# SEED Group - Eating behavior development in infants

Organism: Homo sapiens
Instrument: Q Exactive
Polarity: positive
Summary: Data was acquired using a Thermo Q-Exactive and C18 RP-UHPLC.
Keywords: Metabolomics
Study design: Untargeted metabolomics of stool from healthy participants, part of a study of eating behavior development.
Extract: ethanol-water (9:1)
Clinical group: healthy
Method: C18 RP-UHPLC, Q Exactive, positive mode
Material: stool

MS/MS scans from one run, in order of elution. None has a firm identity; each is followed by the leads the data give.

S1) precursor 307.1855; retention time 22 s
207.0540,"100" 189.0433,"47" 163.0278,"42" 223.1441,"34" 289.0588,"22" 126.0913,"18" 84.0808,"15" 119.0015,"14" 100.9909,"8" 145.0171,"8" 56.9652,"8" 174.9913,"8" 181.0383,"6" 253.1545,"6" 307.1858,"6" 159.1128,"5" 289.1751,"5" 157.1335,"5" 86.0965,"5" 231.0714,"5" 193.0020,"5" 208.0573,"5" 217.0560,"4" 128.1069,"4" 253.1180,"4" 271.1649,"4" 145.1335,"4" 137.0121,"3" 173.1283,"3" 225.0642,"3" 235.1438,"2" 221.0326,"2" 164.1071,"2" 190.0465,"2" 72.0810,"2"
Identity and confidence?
The ion is C13H27N2O6+. This scan alone may not settle the call. Much of the strong signal is not assigned to this ion.

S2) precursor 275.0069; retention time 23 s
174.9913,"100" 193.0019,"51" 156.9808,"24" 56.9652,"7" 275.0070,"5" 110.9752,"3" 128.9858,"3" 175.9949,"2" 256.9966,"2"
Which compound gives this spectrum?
Reads as metal adduct ion. (p = 0.89)

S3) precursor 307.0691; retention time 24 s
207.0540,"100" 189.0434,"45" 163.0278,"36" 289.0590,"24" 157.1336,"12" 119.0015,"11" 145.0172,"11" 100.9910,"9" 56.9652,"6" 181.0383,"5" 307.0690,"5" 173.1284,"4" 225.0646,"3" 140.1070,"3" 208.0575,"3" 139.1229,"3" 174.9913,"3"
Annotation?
Reads as metal adduct ion. (p = 0.64)

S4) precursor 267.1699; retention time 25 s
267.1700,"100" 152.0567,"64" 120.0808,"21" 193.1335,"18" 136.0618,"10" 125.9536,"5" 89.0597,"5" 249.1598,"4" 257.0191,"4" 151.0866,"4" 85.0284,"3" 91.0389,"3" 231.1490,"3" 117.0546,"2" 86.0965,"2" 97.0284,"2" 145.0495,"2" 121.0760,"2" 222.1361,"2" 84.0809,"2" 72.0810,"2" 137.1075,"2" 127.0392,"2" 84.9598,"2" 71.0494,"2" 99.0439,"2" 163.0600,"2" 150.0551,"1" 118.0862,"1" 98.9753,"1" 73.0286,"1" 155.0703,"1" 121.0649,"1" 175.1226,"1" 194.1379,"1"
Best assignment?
Fragments with one fitting formula: 151.0866 C8H11N2O+, 120.0808 C8H10N+, 89.0597 C4H9O2+. Often a marker: 120.0808 (phenylalanine immonium); isomers are possible.

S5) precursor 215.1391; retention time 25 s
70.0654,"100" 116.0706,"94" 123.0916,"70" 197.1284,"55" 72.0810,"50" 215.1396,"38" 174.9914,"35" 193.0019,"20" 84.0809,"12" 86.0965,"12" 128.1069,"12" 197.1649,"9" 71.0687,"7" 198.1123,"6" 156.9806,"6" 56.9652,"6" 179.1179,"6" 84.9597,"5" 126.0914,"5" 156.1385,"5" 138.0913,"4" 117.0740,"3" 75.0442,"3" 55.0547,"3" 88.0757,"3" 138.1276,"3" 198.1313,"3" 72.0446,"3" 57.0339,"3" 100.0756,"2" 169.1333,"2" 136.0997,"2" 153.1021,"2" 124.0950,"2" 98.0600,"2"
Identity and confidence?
The ion is C10H19N2O3+. This scan alone may not settle the call. (p = 0.98).
Ranked candidates for C10H18N2O3 [M+H]+: 15% Dethiobiotin, CC1NC(=O)NC1CCCCCC(=O)O; 85% none of these

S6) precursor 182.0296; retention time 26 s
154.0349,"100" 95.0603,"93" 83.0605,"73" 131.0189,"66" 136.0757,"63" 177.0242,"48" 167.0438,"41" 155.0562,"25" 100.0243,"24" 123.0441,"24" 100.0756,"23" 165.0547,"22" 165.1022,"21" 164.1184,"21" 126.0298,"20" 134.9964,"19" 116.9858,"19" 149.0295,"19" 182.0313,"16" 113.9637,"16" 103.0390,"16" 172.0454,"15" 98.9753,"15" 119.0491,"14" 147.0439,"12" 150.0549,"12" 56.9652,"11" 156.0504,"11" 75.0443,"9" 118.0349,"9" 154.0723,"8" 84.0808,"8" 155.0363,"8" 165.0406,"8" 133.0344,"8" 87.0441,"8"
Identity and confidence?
Mass differences fit CO to 154.0349. Fragments with one fitting formula: 103.0390 C4H7O3+.

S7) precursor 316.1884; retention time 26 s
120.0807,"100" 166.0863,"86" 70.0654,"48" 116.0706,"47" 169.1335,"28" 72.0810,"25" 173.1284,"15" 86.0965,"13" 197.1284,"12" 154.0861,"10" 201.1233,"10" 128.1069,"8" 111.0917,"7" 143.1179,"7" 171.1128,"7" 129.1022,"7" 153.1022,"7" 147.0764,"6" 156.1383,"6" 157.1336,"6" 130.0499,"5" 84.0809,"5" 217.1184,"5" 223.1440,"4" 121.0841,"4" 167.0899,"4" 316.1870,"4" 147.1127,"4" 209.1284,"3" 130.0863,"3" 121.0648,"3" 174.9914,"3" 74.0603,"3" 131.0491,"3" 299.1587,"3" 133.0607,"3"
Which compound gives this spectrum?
Fragments with one fitting formula: 173.1284 C8H17N2O2+, 169.1335 C9H17N2O+, 154.0861 C8H12NO2+, 120.0807 C8H10N+, 116.0706 C5H10NO2+, 86.0965 C5H12N+, 72.0810 C4H10N+, 70.0654 C4H8N+. Often a marker: 120.0807 (phenylalanine immonium), 70.0654 (proline immonium); isomers are possible.

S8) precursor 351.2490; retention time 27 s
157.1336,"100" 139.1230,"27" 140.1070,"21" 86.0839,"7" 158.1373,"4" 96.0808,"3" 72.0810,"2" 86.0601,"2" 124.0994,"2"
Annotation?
Ion formula probably C16H35N2O6+. Another ion of the same compound would help confirm this. (p = 0.68)

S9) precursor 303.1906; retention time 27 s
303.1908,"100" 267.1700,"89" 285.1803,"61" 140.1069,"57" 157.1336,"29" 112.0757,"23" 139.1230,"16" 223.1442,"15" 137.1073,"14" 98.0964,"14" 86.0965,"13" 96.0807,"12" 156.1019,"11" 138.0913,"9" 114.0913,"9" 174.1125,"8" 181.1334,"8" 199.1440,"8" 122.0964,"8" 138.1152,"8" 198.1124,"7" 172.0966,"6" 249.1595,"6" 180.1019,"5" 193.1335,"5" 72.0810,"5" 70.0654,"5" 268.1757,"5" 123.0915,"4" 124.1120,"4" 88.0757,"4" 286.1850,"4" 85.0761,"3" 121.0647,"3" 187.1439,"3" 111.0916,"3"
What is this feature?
Ion formula probably C14H27N2O5+. This scan alone may not settle the call. (p = 0.74)

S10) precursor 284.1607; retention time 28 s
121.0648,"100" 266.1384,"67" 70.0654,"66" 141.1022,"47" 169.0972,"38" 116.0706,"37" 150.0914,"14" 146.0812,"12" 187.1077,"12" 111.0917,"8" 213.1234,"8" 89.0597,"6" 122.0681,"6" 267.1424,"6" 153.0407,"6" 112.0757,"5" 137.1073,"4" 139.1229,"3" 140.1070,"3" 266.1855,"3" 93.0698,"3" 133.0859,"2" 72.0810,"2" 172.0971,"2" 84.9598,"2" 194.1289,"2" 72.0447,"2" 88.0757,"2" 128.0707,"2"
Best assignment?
Fragments with one fitting formula: 169.0972 C8H13N2O2+, 150.0914 C9H12NO+, 146.0812 C6H12NO3+, 141.1022 C7H13N2O+, 121.0648 C8H9O+, 116.0706 C5H10NO2+, 111.0917 C6H11N2+, 70.0654 C4H8N+. Often a marker: 70.0654 (proline immonium); isomers are possible.

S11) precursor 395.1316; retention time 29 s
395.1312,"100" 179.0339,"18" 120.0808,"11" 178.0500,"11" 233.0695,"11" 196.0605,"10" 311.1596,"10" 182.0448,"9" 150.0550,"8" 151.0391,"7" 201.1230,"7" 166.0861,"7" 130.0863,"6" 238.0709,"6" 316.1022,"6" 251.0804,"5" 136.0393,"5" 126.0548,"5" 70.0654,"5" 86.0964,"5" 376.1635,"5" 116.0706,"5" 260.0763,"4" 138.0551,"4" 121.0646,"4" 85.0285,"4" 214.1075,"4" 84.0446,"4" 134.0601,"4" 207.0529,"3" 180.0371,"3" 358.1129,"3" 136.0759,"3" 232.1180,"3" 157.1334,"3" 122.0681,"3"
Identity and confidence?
Fragments with one fitting formula: 138.0551 C7H8NO2+, 130.0863 C6H12NO2+, 126.0548 C6H8NO2+, 121.0646 C8H9O+, 120.0808 C8H10N+, 116.0706 C5H10NO2+, 86.0964 C5H12N+, 70.0654 C4H8N+. Often a marker: 120.0808 (phenylalanine immonium), 86.0964 (leucine or isoleucine immonium), 70.0654 (proline immonium); isomers are possible.

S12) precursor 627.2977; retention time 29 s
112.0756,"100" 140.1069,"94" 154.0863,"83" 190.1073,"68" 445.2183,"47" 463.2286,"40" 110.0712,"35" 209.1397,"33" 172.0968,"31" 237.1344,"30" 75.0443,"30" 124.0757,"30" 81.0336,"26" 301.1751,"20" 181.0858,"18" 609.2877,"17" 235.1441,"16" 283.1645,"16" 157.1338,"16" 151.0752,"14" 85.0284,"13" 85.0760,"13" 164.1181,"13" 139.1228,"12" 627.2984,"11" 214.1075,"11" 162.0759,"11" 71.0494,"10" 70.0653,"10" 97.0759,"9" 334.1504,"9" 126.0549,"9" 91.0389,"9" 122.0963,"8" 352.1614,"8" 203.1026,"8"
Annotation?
Ranked ion formulas (unconfirmed): C27H43N6O11+ (score 0.21, explains 100%). Mass differences fit H2O to 609.2877. Fragments with one fitting formula: 172.0968 C8H14NO3+, 154.0863 C8H12NO2+, 140.1069 C8H14NO+, 124.0757 C7H10NO+, 112.0756 C6H10NO+, 110.0712 C5H8N3+, 81.0336 C5H5O+, 75.0443 C3H7O2+. Often a marker: 110.0712 (histidine immonium); isomers are possible.

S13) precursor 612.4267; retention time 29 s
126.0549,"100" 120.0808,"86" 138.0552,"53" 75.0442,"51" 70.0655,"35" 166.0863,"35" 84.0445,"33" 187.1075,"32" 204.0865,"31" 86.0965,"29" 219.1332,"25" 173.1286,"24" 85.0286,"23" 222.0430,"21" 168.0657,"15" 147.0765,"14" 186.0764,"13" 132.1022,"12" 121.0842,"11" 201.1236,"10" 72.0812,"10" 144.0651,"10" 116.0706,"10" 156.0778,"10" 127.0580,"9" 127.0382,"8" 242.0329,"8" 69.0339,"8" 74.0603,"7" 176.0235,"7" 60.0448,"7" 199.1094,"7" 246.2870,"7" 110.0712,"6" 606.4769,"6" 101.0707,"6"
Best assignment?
Fragments with one fitting formula: 173.1286 C8H17N2O2+, 138.0552 C7H8NO2+, 126.0549 C6H8NO2+, 120.0808 C8H10N+, 86.0965 C5H12N+, 84.0445 C4H6NO+, 75.0442 C3H7O2+, 70.0655 C4H8N+. Often a marker: 120.0808 (phenylalanine immonium), 86.0965 (leucine or isoleucine immonium), 84.0445 (glutamate or glutamine fragment); isomers are possible.

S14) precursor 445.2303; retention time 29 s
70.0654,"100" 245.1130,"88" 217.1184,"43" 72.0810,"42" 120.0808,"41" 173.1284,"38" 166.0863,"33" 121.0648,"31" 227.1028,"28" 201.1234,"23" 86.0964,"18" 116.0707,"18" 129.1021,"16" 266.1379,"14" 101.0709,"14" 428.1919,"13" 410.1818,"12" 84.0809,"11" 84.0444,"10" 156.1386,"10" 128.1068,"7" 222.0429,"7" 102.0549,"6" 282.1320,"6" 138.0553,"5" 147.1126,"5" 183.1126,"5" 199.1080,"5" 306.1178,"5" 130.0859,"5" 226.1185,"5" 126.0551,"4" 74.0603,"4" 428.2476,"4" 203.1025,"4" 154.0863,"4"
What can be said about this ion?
Ion formula probably C19H33N4O8+. (p = 0.76)

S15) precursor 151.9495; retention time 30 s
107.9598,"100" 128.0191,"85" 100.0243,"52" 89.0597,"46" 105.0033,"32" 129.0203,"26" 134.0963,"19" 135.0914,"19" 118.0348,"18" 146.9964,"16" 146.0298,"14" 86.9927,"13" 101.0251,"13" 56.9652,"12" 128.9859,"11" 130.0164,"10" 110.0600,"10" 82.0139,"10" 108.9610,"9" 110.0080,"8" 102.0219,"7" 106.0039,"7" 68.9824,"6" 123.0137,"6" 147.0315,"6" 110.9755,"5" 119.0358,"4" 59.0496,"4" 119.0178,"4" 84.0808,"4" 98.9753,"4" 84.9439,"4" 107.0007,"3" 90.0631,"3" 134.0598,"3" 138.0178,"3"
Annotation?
Mass differences fit CO2 to 107.9598.
